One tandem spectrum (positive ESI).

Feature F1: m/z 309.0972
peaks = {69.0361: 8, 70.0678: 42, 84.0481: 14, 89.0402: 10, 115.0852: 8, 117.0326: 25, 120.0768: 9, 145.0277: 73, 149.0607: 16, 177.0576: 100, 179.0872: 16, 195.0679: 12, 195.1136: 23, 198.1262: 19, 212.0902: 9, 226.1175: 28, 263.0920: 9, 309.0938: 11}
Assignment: Ion formula C15H17O7+; adduct and structure open. This scan alone may not settle the call. Much of the strong signal is not assigned to this ion. Observed at 8.1 min.

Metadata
Source given for the study: vinegar
Instrument: Agilent 5977B,  TripleTOF5600
Material: commercial vinegar
Dataset: Comprehensive Metabolomic Comparison of Five Cereal Vinegars Using Non-Targeted and Chemical Isotope Labeling LC-MS Analysis
Accession: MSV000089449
